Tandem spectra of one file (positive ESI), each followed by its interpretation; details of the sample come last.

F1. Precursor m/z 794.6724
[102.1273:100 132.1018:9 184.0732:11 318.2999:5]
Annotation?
By mass alone: 132.1018 C6H14NO2+, 102.1273 C6H16N+. Retention 846 s.

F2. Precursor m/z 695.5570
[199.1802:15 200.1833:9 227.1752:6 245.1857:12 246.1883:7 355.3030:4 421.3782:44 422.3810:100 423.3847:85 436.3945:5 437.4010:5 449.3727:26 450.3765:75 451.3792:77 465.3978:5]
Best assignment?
Likely inorganic or metal-containing ion. A better scan would help confirm this. Retention 850 s.

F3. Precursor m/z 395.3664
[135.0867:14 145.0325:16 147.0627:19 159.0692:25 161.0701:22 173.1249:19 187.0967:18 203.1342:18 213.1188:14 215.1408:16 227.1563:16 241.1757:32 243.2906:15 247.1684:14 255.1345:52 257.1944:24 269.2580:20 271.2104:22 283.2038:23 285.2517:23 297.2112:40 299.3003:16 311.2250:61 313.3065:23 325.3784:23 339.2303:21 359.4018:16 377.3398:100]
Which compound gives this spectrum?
Best ion formula, uncertain: C29H47+. A better scan would help confirm this. Much of the strong signal is not assigned to this ion. Retention 850 s.

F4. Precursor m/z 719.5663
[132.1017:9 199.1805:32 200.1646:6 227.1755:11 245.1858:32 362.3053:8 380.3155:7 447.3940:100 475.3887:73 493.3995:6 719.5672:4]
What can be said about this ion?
By mass alone: 132.1017 C6H14NO2+. Tentative formulas, best first: C39H80N2O7P+ (score 0.27, explains 95%). Retention 853 s.

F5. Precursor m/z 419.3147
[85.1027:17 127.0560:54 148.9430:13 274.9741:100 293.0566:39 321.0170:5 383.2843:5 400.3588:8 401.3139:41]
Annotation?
Best ion formula, uncertain: C26H43O4+. A better scan would help confirm this. Much of the strong signal is not assigned to this ion. Retention 854 s.

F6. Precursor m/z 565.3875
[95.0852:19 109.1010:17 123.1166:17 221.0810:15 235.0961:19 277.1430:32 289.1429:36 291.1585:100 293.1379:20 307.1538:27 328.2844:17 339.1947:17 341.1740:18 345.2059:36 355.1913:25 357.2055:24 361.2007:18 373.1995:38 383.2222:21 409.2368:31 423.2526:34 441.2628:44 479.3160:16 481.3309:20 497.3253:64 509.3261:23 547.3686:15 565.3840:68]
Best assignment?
Losses from the precursor: C4H8 to 509.3261, C5H8 to 497.3253. Tentative formulas, best first: C36H53O5+ (score 0.82, explains 95%). Under C36H53O5+: main product ions: 509.3261 C32H45O5+, 497.3253 C31H45O5+, 481.3309 C31H45O4+, 479.3160 C31H43O4+, 441.2628 C27H37O5+, 423.2526 C27H35O4+, 409.2368 C26H33O4+, 383.2222 C24H31O4+, 373.1995 C22H29O5+, 361.2007 C21H29O5+, 357.2055 C22H29O4+, 345.2059 C21H29O4+, 341.1740 C21H25O4+, 339.1947 C22H27O3+, 307.1538 C17H23O5+, 293.1379 C16H21O5+, 291.1585 C17H23O4+, 289.1429 C17H21O4+, 277.1430 C16H21O4+, 235.0961 C13H15O4+, 221.0810 C12H13O4+, 123.1166 C9H15+, 109.1010 C8H13+, 95.0852 C7H11+. Retention 854 s.

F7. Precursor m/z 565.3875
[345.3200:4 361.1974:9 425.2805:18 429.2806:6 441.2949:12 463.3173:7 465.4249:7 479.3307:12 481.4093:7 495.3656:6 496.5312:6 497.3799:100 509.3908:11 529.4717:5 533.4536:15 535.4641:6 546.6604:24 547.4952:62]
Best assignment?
Ion formula C36H53O5+; adduct and structure open. A better scan would help confirm this. Retention 854 s.

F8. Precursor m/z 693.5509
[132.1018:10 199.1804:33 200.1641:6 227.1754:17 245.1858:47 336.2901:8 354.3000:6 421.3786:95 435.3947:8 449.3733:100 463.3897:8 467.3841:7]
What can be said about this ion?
By mass alone: 132.1018 C6H14NO2+. Tentative formulas, best first: C37H78N2O7P+ (score 0.15, explains 97%). Retention 855 s.

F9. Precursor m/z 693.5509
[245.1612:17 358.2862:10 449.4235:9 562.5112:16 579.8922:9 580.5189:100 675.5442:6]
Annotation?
Tentative formulas, best first: C37H78N2O7P+ (score 0.61, explains 74%). The first would be C37H77N2O7P as [M+H]+. Retention 856 s.

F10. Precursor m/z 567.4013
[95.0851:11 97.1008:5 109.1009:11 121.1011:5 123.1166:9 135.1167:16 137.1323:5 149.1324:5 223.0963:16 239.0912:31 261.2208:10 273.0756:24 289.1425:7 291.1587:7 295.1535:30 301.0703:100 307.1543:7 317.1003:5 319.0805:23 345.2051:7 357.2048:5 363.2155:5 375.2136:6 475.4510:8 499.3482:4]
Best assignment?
By mass alone: 137.1323 C10H17+, 135.1167 C10H15+, 123.1166 C9H15+, 121.1011 C9H13+, 109.1009 C8H13+, 95.0851 C7H11+. Tentative formulas, best first: C29H60O8P+ (score 0.23, explains 80%). Retention 856 s.

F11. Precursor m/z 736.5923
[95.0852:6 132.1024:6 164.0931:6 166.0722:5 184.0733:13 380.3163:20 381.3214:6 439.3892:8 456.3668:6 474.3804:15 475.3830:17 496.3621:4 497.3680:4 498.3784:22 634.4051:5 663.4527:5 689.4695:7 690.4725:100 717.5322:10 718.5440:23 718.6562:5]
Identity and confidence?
By mass alone: 166.0722 C6H8N5O+, 95.0852 C7H11+. Retention 856 s.

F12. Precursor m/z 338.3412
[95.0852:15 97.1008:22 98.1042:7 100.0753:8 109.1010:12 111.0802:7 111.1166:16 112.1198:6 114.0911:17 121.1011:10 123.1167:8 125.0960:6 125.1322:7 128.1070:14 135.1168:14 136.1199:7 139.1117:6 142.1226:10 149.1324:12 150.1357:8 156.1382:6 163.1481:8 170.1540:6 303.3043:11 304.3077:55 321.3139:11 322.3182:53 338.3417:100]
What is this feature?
Ion formula C22H44NO+; adduct and structure open. Retention 858 s.
Assigned peaks: m/z 95.0852 C7H11+; m/z 97.1008 C7H13+; m/z 100.0753 C5H10NO+; m/z 109.1010 C8H13+; m/z 111.0802 C7H11O+; m/z 111.1166 C8H15+; m/z 114.0911 C6H12NO+; m/z 121.1011 C9H13+; m/z 123.1167 C9H15+; m/z 125.0960 C8H13O+; m/z 125.1322 C9H17+; m/z 128.1070 C7H14NO+; m/z 135.1168 C10H15+; m/z 139.1117 C9H15O+; m/z 142.1226 C8H16NO+; m/z 149.1324 C11H17+; m/z 156.1382 C9H18NO+; m/z 163.1481 C12H19+; m/z 170.1540 C10H20NO+; m/z 303.3043 C22H39+ loss of H2O + NH3; m/z 321.3139 C22H41O+ loss of NH3; m/z 338.3417 C22H44NO+ (precursor)

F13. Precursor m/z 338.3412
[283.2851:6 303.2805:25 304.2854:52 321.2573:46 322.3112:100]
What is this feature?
Best ion formula, uncertain: C22H44NO+. A better scan would help confirm this. Much of the strong signal is not assigned to this ion. Retention 858 s.

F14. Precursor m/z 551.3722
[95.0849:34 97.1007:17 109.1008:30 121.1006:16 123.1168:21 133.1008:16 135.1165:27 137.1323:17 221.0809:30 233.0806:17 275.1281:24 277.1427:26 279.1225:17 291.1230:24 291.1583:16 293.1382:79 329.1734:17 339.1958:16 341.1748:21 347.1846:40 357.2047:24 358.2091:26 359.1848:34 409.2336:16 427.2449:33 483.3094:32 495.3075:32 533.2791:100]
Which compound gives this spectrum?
Best ion formula, uncertain: C35H51O5+. A better scan would help confirm this. Retention 859 s.
Assigned peaks: m/z 95.0849 C7H11+; m/z 97.1007 C7H13+; m/z 109.1008 C8H13+; m/z 121.1006 C9H13+; m/z 123.1168 C9H15+; m/z 133.1008 C10H13+; m/z 135.1165 C10H15+; m/z 137.1323 C10H17+; m/z 221.0809 C12H13O4+; m/z 233.0806 C13H13O4+; m/z 275.1281 C16H19O4+; m/z 277.1427 C16H21O4+; m/z 279.1225 C15H19O5+; m/z 291.1230 C16H19O5+; m/z 291.1583 C17H23O4+; m/z 293.1382 C16H21O5+; m/z 329.1734 C20H25O4+; m/z 339.1958 C22H27O3+; m/z 341.1748 C21H25O4+; m/z 347.1846 C20H27O5+; m/z 357.2047 C22H29O4+; m/z 359.1848 C21H27O5+; m/z 483.3094 C30H43O5+ loss of C5H8; m/z 495.3075 C31H43O5+ loss of C4H8

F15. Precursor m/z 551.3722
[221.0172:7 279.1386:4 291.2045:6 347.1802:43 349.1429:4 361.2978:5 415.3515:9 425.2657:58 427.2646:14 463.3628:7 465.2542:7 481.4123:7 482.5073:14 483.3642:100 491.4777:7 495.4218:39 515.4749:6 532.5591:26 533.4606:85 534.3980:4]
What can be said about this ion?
Best ion formula, uncertain: C35H51O5+. A better scan would help confirm this. Retention 860 s.

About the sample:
Source given for the study: soil microbial community
MS platform: LTQ Orbitrap Velos Pro
Material: arid grassland soil
Method: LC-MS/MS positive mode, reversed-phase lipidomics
Time: 10 min after wet-up
Treatment: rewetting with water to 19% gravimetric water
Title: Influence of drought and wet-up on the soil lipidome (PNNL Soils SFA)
